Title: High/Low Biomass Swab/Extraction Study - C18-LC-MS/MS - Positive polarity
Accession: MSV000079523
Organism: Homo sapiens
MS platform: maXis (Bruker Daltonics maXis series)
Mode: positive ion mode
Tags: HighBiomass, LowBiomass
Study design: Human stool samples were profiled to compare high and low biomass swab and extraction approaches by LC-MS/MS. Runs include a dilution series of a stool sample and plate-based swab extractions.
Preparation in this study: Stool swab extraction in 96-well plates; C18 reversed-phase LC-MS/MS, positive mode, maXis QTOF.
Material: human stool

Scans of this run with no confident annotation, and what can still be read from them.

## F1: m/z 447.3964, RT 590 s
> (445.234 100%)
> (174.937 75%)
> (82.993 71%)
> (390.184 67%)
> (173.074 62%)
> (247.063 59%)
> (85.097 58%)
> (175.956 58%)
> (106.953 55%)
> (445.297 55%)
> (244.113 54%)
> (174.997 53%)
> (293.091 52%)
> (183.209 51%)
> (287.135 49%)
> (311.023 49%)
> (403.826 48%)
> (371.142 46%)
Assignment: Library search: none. No confident formula.

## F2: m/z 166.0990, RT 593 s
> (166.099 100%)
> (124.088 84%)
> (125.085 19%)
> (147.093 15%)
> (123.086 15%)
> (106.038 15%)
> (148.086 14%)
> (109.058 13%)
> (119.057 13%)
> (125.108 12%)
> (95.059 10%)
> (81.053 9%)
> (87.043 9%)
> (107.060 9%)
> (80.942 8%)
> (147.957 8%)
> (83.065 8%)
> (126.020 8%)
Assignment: Best ion formula, uncertain: C8H12N3O+. A better scan would help confirm this.

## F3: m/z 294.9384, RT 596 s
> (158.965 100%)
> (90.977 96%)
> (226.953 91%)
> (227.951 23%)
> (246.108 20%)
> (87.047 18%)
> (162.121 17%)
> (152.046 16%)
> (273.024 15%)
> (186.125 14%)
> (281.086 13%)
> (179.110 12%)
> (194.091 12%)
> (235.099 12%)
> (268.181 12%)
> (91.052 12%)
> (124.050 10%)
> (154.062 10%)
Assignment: Reads as inorganic or metal-containing ion.
